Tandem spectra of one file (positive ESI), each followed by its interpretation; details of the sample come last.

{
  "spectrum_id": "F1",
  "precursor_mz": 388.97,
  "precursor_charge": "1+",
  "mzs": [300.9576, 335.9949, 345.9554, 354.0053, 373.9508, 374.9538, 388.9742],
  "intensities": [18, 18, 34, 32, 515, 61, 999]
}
Likely inorganic or metal-containing ion. Confidence 0.80. RT 416 s.

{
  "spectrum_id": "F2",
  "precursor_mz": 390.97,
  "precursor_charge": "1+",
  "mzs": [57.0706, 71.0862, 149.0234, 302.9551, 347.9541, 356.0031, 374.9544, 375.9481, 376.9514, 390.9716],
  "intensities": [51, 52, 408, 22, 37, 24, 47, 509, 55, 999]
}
Likely inorganic or metal-containing ion. Confidence 0.80. RT 417 s.

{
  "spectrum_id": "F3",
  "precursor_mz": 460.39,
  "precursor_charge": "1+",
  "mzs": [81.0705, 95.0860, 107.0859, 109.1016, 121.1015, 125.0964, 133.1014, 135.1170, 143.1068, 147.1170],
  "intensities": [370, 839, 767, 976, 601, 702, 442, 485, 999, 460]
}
Low-mass fragments fit 147.1170 C11H15+, 143.1068 C8H15O2+, 135.1170 C10H15+, 133.1014 C10H13+, 125.0964 C8H13O+, 109.1016 C8H13+, 107.0859 C8H11+, 95.0860 C7H11+, 81.0705 C6H9+. Formula: undetermined. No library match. RT 418 s.

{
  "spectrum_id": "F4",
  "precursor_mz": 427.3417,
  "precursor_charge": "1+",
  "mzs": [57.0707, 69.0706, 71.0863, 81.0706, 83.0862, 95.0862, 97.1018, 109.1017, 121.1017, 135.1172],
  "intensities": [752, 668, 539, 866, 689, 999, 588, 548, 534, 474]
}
Low-mass fragments fit 135.1172 C10H15+, 109.1017 C8H13+, 97.1018 C7H13+, 95.0862 C7H11+. Formula: undetermined. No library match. RT 419 s.

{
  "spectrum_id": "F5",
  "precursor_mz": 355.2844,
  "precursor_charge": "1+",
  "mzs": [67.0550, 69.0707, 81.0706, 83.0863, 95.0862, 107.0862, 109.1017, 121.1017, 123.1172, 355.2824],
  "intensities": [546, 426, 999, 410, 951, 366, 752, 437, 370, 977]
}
Low-mass fragments fit 123.1172 C9H15+, 109.1017 C8H13+, 107.0862 C8H11+, 95.0862 C7H11+. Formula: undetermined. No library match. RT 419 s.

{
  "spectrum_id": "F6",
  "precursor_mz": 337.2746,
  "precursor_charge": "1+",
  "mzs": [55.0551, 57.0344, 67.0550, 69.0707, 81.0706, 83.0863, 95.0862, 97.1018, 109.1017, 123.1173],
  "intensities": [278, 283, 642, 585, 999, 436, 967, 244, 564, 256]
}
Low-mass fragments fit 123.1173 C9H15+, 109.1017 C8H13+, 97.1018 C7H13+, 95.0862 C7H11+. Formula: undetermined. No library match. RT 420 s.

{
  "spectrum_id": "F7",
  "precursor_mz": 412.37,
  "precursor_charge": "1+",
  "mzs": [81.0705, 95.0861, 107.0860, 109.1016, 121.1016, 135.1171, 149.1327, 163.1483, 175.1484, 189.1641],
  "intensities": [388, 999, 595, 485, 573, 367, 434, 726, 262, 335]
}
Low-mass fragments fit 163.1483 C12H19+, 149.1327 C11H17+, 135.1171 C10H15+, 109.1016 C8H13+, 107.0860 C8H11+, 95.0861 C7H11+, 81.0705 C6H9+. Formula: undetermined. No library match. RT 420 s.

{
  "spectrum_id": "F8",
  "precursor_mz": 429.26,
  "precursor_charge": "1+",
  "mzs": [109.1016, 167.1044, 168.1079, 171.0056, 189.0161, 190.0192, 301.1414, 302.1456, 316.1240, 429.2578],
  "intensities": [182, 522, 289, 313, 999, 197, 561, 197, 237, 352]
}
Low-mass fragments fit 109.1016 C8H13+. Formula: undetermined. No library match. RT 422 s.

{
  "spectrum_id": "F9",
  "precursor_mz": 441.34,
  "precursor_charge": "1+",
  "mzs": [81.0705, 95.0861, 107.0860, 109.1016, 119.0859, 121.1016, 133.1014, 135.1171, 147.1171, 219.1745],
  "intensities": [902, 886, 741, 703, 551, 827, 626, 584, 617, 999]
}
Low-mass fragments fit 147.1171 C11H15+, 135.1171 C10H15+, 133.1014 C10H13+, 119.0859 C9H11+, 109.1016 C8H13+, 107.0860 C8H11+, 95.0861 C7H11+, 81.0705 C6H9+. Formula: undetermined. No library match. RT 422 s.

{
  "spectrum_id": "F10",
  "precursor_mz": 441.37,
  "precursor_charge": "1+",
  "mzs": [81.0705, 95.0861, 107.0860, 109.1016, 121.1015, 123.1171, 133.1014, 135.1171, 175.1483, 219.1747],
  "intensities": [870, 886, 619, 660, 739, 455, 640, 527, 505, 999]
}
Low-mass fragments fit 135.1171 C10H15+, 133.1014 C10H13+, 123.1171 C9H15+, 109.1016 C8H13+, 107.0860 C8H11+, 95.0861 C7H11+, 81.0705 C6H9+. Formula: undetermined. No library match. RT 422 s.

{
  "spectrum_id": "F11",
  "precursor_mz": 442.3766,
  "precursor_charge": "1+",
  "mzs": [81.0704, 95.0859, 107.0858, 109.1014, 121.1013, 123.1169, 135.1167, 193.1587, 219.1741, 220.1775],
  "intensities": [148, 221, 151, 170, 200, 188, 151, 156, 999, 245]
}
Best ion formula, uncertain: C30H49O2+. The selected precursor is its M+1 isotope peak. Confidence 0.90. RT 423 s.

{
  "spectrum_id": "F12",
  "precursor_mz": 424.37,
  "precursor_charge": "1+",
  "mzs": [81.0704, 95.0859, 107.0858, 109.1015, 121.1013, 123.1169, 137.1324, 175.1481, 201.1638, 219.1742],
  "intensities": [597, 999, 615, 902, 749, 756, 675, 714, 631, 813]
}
Low-mass fragments fit 137.1324 C10H17+, 123.1169 C9H15+, 109.1015 C8H13+, 107.0858 C8H11+, 95.0859 C7H11+, 81.0704 C6H9+. Formula: undetermined. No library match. RT 423 s.

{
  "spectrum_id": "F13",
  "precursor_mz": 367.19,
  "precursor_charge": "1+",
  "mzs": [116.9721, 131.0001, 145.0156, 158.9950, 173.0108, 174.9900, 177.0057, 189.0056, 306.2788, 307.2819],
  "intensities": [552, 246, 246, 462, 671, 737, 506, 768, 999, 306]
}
Formula: undetermined. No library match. RT 424 s.

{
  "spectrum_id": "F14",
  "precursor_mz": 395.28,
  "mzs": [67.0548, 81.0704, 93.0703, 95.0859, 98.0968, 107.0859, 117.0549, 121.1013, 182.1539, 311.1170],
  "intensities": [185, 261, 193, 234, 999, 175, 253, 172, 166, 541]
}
Low-mass fragments fit 117.0549 C5H9O3+, 107.0859 C8H11+, 98.0968 C6H12N+, 95.0859 C7H11+, 93.0703 C7H9+, 81.0704 C6H9+, 67.0548 C5H7+. Formula: undetermined. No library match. RT 424 s.

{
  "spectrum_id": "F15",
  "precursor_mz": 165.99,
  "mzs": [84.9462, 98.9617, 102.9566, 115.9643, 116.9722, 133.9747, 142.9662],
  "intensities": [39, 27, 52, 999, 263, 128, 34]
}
Likely inorganic or metal-containing ion. Confidence 0.80. RT 425 s.

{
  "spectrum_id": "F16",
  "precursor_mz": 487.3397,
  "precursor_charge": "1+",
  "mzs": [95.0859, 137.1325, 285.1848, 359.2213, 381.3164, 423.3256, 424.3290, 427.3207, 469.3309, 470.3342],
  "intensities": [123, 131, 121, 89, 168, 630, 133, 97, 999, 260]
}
Low-mass fragments fit 137.1325 C10H17+, 95.0859 C7H11+. Formula: undetermined. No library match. RT 426 s.

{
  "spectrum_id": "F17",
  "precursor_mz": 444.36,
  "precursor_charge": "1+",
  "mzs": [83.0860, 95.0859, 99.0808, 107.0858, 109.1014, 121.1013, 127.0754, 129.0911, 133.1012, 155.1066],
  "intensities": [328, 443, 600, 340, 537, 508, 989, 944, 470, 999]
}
Low-mass fragments fit 155.1066 C9H15O2+, 133.1012 C10H13+, 129.0911 C7H13O2+, 127.0754 C7H11O2+, 109.1014 C8H13+, 107.0858 C8H11+, 99.0808 C6H11O+, 95.0859 C7H11+, 83.0860 C6H11+. Formula: undetermined. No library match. RT 426 s.

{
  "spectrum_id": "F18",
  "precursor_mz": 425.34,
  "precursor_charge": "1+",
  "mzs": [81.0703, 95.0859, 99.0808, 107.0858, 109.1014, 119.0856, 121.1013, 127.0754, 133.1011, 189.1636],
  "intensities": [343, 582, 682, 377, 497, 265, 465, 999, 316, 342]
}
Low-mass fragments fit 133.1011 C10H13+, 127.0754 C7H11O2+, 119.0856 C9H11+, 109.1014 C8H13+, 107.0858 C8H11+, 99.0808 C6H11O+, 95.0859 C7H11+, 81.0703 C6H9+. Formula: undetermined. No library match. RT 426 s.

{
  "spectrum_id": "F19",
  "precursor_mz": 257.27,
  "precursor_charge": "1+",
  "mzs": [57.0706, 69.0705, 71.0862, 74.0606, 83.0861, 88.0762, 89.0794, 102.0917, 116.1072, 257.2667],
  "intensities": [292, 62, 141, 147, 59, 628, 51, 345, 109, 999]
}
Formula: undetermined. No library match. RT 427 s.

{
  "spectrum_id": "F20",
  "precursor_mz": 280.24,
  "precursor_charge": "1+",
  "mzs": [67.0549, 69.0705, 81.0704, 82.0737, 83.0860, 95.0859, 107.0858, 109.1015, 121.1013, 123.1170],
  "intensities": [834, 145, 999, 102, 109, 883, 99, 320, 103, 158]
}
Low-mass fragments fit 123.1170 C9H15+, 109.1015 C8H13+, 107.0858 C8H11+, 95.0859 C7H11+, 83.0860 C6H11+, 81.0704 C6H9+, 69.0705 C5H9+, 67.0549 C5H7+. Formula: undetermined. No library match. RT 428 s.

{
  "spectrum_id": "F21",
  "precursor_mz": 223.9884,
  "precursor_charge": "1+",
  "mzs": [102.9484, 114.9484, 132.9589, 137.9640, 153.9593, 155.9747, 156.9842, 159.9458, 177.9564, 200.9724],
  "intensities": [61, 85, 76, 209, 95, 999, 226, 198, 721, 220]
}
Likely inorganic or metal-containing ion. Confidence 0.80. RT 428 s.

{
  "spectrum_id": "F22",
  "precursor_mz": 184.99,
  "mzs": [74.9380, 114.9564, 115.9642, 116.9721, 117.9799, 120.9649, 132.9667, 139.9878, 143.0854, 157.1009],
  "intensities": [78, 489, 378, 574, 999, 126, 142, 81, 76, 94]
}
Likely inorganic or metal-containing ion. Confidence 0.80. RT 429 s.

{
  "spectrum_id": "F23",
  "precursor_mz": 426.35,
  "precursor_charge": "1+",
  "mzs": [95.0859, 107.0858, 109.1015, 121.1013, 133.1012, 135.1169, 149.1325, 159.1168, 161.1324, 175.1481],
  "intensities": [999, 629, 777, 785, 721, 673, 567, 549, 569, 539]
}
Low-mass fragments fit 161.1324 C12H17+, 159.1168 C12H15+, 149.1325 C11H17+, 135.1169 C10H15+, 133.1012 C10H13+, 109.1015 C8H13+, 107.0858 C8H11+, 95.0859 C7H11+. Formula: undetermined. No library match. RT 430 s.

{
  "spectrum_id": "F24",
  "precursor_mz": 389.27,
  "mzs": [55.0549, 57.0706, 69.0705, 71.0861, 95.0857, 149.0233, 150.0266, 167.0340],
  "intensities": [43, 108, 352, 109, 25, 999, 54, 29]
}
Low-mass fragments fit 71.0861 C5H11+, 69.0705 C5H9+. Formula: undetermined. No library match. RT 430 s.

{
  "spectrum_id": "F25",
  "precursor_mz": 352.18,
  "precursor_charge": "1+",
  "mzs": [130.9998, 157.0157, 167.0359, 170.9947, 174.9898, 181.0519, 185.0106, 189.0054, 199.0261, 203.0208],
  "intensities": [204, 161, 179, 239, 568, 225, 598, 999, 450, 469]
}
Likely metal adduct ion. Confidence 0.76. RT 431 s.

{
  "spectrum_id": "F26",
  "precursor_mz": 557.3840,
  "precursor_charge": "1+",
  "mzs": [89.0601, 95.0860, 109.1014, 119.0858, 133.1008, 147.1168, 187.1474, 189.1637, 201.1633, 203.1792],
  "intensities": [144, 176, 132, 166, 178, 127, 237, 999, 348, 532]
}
Low-mass fragments fit 147.1168 C11H15+, 119.0858 C9H11+, 109.1014 C8H13+, 95.0860 C7H11+, 89.0601 C4H9O2+. Formula: undetermined. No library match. RT 431 s.

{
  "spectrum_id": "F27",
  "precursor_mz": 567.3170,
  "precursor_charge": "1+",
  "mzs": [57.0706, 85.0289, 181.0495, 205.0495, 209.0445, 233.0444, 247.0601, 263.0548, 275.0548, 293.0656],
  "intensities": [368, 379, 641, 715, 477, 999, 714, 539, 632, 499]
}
Low-mass fragments fit 85.0289 C4H5O2+. Formula: undetermined. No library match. RT 433 s.

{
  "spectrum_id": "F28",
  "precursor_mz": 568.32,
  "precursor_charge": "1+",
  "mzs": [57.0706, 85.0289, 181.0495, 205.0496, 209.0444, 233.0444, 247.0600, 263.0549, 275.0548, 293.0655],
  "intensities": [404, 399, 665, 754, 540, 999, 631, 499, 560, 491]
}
Best ion formula, uncertain: C30H47O10+. The selected precursor is its M+1 isotope peak. Confidence 0.78. RT 433 s.

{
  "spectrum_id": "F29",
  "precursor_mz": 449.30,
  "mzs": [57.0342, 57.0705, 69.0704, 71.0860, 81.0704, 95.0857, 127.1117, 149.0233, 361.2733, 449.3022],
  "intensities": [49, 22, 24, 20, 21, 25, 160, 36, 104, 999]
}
Low-mass fragments fit 127.1117 C8H15O+, 95.0857 C7H11+, 81.0704 C6H9+, 71.0860 C5H11+, 69.0704 C5H9+, 57.0705 C4H9+. Formula: undetermined. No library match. RT 433 s.

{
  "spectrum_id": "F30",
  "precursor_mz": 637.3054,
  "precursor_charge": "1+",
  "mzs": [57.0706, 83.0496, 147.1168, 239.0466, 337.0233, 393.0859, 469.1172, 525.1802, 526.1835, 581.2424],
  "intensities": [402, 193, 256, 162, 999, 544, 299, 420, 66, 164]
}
Low-mass fragments fit 147.1168 C11H15+, 83.0496 C5H7O+. Formula: undetermined. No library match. RT 435 s.

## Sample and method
Organism: Euphorbiaceae
Instrument: Q-Exactive Plus
Preparation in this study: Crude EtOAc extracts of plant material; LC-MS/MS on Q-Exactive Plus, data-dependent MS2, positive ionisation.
Extract: ethyl acetate
Material: plant crude extract
Setting: New Caledonia
Method: Q-Exactive Plus, ddMS2, positive mode
Project: New Caledonian Euphorbiaceae part2
Accession: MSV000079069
